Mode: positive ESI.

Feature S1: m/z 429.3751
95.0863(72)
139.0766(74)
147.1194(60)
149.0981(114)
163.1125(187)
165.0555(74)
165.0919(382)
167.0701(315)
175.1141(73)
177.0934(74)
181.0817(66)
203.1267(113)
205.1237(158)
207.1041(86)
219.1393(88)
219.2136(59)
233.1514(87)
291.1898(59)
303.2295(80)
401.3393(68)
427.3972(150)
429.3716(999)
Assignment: The ion is C29H49O2+. This scan alone may not settle the call. Retention time: 8.2 min.

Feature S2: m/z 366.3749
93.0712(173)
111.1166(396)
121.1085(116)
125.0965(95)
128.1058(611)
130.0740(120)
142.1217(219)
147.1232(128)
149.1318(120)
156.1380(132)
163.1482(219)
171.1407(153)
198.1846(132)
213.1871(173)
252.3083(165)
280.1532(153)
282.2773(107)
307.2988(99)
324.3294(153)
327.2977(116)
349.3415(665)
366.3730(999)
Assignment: The ion is C24H48NO+. This scan alone may not settle the call. Retention time: 8.1 min.

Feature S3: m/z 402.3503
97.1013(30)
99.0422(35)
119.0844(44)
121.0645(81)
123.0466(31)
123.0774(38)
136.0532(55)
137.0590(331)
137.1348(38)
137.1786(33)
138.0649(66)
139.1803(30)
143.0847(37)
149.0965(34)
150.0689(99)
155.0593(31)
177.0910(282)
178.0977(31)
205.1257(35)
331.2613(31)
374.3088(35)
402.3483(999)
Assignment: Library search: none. No formula scored well. Low-mass fragments fit 149.0965 C10H13O+, 143.0847 C11H11+, 97.1013 C7H13+. Retention time: 8.5 min.

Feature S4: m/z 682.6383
81.0693(191) "C6H9+"
91.0582(134)
95.0856(137) "C7H11+"
107.0840(86)
109.1074(69)
133.0887(74)
138.0978(62)
156.1388(61) "C9H18NO+"
242.2625(70)
252.2644(90)
262.2560(464)
280.2651(399)
283.2587(139)
298.2737(115) "C18H36NO2+"
309.2841(65)
311.2972(432)
646.6095(121) "C42H80NO3+ loss of 2 H2O"
647.6177(66)
664.6253(999) "C42H82NO4+ loss of H2O"
665.6284(549)
680.5583(73)
682.6326(935) "precursor"
Assignment: Likely formula C42H83NO5 ([M+H]+, ion C42H84NO5+). This scan alone may not settle the call. Retention time: 8.4 min.

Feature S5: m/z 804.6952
255.2346(55)
283.2642(918) "C18H35O2+"
284.2691(186)
311.2957(999) "C20H39O2+"
312.2990(176)
801.5922(60)
802.5906(42)
804.6924(398) "precursor"
Assignment: [M+NH4]+ of C46H90O9; probably CCCCCCCCCCCCCCCCCC(=O)OCCOCCOCCOCCOCCOCCOC(=O)CCCCCCCCCCCCCCC or a near isomer. Retention time: 8.4 min.
Possible structures for C46H90O9 [M+NH4]+ (probability): CCCCCCCCCCCCCCCCCC(=O)OCCOCCOCCOCCOCCOCCOC(=O)CCCCCCCCCCCCCCC 0.73; something else 0.27

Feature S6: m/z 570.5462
81.0704(31)
83.0859(74) "C6H11+"
95.0857(39)
97.1006(30)
107.0853(42) "C8H11+"
123.1166(37)
254.2881(84)
266.2855(177)
267.2858(43)
268.2703(115)
284.2953(358) "C18H38NO+"
285.2964(124)
302.3040(129) "C18H40NO2+"
326.3065(37)
328.2787(31)
516.5061(27)
534.5280(314)
535.5306(55)
552.5367(999) "C35H70NO3+ loss of H2O"
553.5397(297)
554.5469(54)
570.5449(643) "precursor"
Assignment: A weak lead: Cer 35:0;O3, C35H71NO4, [M+H]+. Retention time: 8.4 min.

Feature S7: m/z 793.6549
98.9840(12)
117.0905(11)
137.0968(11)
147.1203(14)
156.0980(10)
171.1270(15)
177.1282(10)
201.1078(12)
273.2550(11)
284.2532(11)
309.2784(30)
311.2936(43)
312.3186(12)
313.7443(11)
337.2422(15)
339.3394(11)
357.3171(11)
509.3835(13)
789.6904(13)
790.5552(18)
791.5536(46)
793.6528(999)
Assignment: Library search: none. No formula scored well. Low-mass fragments fit 137.0968 C9H13O+. Retention time: 8.0 min.

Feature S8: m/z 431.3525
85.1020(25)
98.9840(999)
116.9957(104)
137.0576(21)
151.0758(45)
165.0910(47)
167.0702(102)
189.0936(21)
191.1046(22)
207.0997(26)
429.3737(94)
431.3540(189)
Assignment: The ion is C28H47O3+. This scan alone may not settle the call. Some main peaks are unassigned, so the spectrum may be mixed. Retention time: 8.2 min.

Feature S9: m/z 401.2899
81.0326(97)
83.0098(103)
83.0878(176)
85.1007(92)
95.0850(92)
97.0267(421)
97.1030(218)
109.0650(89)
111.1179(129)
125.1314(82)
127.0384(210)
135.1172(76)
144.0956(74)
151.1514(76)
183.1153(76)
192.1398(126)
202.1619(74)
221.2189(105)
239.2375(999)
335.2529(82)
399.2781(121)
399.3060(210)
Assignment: Best ion formula, uncertain: C22H41O6+. Some main peaks are unassigned, so the spectrum may be mixed. Retention time: 8.2 min.

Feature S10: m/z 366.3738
81.0706(48) "C6H9+"
83.0856(144) "C6H11+"
95.0860(57) "C7H11+"
97.1012(78) "C7H13+"
111.1191(66)
114.0917(96) "C6H12NO+"
123.1147(46)
125.1326(75) "C9H17+"
128.1082(45)
156.1378(42) "C9H18NO+"
170.1563(38)
184.1639(37)
198.1854(80) "C12H24NO+ loss of C12H24"
212.2014(71) "C13H26NO+ loss of C11H22"
226.2209(74)
254.2533(38)
282.2812(39)
324.3272(40) "C21H42NO+ loss of C3H6"
331.3354(100) "C24H43+ loss of H2O + NH3"
349.3477(332) "C24H45O+ loss of NH3"
350.3548(52)
366.3724(999) "precursor"
Assignment: Likely formula C24H47NO ([M+H]+, ion C24H48NO+). Retention time: 8.1 min.

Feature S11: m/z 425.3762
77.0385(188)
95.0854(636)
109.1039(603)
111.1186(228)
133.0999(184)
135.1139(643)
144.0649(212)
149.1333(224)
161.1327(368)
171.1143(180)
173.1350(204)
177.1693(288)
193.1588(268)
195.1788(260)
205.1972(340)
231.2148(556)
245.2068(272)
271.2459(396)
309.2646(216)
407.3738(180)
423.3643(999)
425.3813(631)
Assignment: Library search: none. No formula scored well. Low-mass fragments fit 161.1327 C12H17+, 144.0649 C6H10NO3+, 95.0854 C7H11+, 77.0385 C6H5+. Retention time: 8.0 min.

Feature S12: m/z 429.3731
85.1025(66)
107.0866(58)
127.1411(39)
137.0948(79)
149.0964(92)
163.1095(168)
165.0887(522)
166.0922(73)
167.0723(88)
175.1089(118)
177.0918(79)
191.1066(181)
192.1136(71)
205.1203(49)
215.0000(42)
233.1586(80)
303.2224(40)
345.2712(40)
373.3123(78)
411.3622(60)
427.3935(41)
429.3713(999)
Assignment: The ion is C29H49O2+. Retention time: 8.1 min.

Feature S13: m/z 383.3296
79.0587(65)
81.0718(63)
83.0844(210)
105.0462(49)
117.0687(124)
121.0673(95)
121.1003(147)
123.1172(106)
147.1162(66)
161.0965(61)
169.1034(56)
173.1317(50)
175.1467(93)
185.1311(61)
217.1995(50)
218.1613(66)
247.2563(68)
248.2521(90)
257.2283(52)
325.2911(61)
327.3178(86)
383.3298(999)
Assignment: Best ion formula, uncertain: C27H43O+. This scan alone may not settle the call. Retention time: 8.5 min.

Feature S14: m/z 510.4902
82.0616(43)
83.0844(26)
111.1136(26)
121.1011(25)
155.1436(26)
176.9609(111)
224.2383(60) "C15H30N+"
236.2366(999) "C16H30N+"
237.2406(163)
245.2297(25)
250.2552(25)
254.2473(176) "C16H32NO+"
255.2430(45)
256.2584(31)
264.2692(220) "C18H34N+"
265.2716(38)
282.2895(25)
462.4722(44)
474.4777(52)
475.4727(47)
492.4765(265) "C32H62NO2+ loss of H2O"
493.4858(40)
Assignment: A weak lead: Cer 32:1;O2, C32H63NO3, [M+H]+. Retention time: 8.2 min.

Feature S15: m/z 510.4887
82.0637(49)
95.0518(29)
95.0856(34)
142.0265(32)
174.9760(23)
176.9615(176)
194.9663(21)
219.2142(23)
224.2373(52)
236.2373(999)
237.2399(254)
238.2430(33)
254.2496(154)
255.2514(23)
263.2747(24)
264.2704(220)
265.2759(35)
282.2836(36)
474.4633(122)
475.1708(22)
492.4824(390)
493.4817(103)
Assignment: The ion is C32H64NO3+. This scan alone may not settle the call. Retention time: 8.2 min.

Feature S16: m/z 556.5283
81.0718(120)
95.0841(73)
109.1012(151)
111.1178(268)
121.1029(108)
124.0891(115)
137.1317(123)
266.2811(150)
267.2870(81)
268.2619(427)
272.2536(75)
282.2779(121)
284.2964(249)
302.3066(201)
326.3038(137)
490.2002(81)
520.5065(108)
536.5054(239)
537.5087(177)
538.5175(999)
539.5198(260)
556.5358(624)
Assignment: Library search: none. No formula scored well. Losses from the precursor: H2O to 538.5175, 2 H2O to 520.5065. Low-mass fragments fit 137.1317 C10H17+, 109.1012 C8H13+. Retention time: 8.3 min.

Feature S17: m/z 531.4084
77.0059(79) "C2H5OS+"
83.0833(97)
85.1023(336)
97.0998(166)
99.1178(150)
104.9998(999) "C3H5O2S+"
111.1167(161) "C8H15+"
119.0880(51) "C6H15S+"
123.0083(210)
139.1422(51)
167.1699(60)
169.1936(97)
195.0649(50)
273.1865(147)
291.1939(157) "C18H27O3+"
292.2023(54)
345.2129(482)
346.2111(98)
347.2195(54)
367.3687(54)
492.4052(51)
531.4008(279)
Assignment: Tentatively CCCCCCCCCCCCOC(=O)CCSCCC(=O)OCCCCCCC(O)CCCCC or a related isomer (C30H58O5S, [M+H]+). This scan alone may not settle the call. Retention time: 8.0 min.
Possible structures for C30H58O5S [M+H]+ (probability): CCCCCCCCCCCCOC(=O)CCSCCC(=O)OCCCCCCC(O)CCCCC 0.19; Didodecyl 3,3'-sulphinylbispropionate, CCCCCCCCCCCCOC(=O)CC[S+]([O-])CCC(=O)OCCCCCCCCCCCC 0.10; something else 0.71

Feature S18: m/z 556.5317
81.0702(65) "C6H9+"
83.0841(72)
93.0690(67) "C7H9+"
95.0871(68)
97.0999(46)
98.1044(41)
109.1022(48)
137.1310(41)
212.1624(56)
254.2465(52) "C16H32NO+"
254.2862(75)
255.1339(44)
266.2832(193) "C18H36N+"
284.2940(281) "C18H38NO+"
285.2960(54)
302.3017(64)
520.5154(146)
521.5078(115)
536.5064(65)
538.5186(999) "C34H68NO3+ loss of H2O"
539.5314(286)
556.5267(332) "precursor"
Assignment: The ion is C34H70NO4+. This scan alone may not settle the call. Retention time: 8.3 min.

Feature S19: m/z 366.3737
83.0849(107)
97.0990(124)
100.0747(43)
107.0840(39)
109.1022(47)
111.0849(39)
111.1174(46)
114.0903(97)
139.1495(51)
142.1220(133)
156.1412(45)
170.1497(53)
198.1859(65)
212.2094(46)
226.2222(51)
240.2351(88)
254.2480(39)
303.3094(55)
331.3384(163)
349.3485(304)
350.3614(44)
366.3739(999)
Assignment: Best ion formula, uncertain: C24H48NO+. Retention time: 8.1 min.

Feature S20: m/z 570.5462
81.0692(30)
83.0864(72) "C6H11+"
85.0996(41)
95.0844(73)
97.0623(33)
123.0809(30)
149.1315(31)
228.1969(35)
254.2852(138) "C17H36N+"
266.2853(190) "C18H36N+"
267.2812(42)
268.2652(32)
284.2954(415) "C18H38NO+"
286.2793(34)
302.3026(69)
308.3028(31)
534.5251(247) "C35H68NO2+ loss of 2 H2O"
535.5270(56)
552.5358(999) "C35H70NO3+ loss of H2O"
553.5410(420)
554.5444(46)
570.5482(419) "precursor"
Assignment: A weak lead: Cer 35:0;O3, C35H71NO4, [M+H]+. Retention time: 8.4 min.

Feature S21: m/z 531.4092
85.1002(101) "C6H13+"
97.1034(95)
99.1172(101) "C7H15+"
105.0007(999) "C3H5O2S+"
111.1159(96) "C8H15+"
123.0109(236) "C3H7O3S+"
127.1498(162)
135.0814(41)
144.0908(49)
169.1936(74)
197.1238(59)
233.2208(60)
273.1926(73)
283.2689(67)
291.2001(51) "C15H31O3S+"
292.2164(55)
337.2412(50) "C17H37O4S+ loss of C13H22O"
345.2067(283)
346.2060(59)
364.2374(58)
529.4376(42)
531.4113(185) "precursor"
Assignment: Tentatively CCCCCCCCCCCCOC(=O)CCSCCC(=O)OCCCCCCC(O)CCCCC or a related isomer (C30H58O5S, [M+H]+). This scan alone may not settle the call. Retention time: 8.0 min.
Possible structures for C30H58O5S [M+H]+ (probability): CCCCCCCCCCCCOC(=O)CCSCCC(=O)OCCCCCCC(O)CCCCC 0.19; Didodecyl 3,3'-sulphinylbispropionate, CCCCCCCCCCCCOC(=O)CC[S+]([O-])CCC(=O)OCCCCCCCCCCCC 0.10; something else 0.71

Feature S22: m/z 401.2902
81.0673(80)
85.1024(73)
95.0863(503) "C7H11+"
97.0279(200) "C5H5O2+"
97.0958(108)
109.0988(78)
111.0861(94)
111.1143(143)
113.1314(139) "C8H17+"
119.0871(134)
127.0364(82)
141.1658(85)
175.1110(78) "C12H15O+"
239.2367(999) "C16H31O+ loss of C6H10O5"
240.2420(125)
241.2480(96)
307.2450(78)
399.2243(75)
399.3315(96)
399.3630(136)
399.4002(103)
401.2909(113) "precursor"
Assignment: Best ion formula, uncertain: C22H41O6+. Retention time: 8.2 min.
Possible structures (probability): 2-(2-hexadecanoyloxypropanoyloxy)propanoic acid, CCCCCCCCCCCCCCCC(=O)OC(C)C(=O)OC(C)C(=O)O as [M+H]+ 0.08; CCCCCCCCCCCCCCCC(=O)OCC1OC(O)C(O)C(O)C1O as [M+H-H2O]+ 0.05; CCCCCCCCCCCCCCCC(=O)OCC1CC(=O)C(O)(CO)O1 as [M+H]+ (in silico) 0.03; something else 0.84

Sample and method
Organism: Homo sapiens
MS platform: maXis
Method: RP C18 LC-MS/MS positive, maXis qTOF
Extract: 90% ethanol
Material: feces (swab extract)
Study: AMG 500 antibiotics 09222016
MassIVE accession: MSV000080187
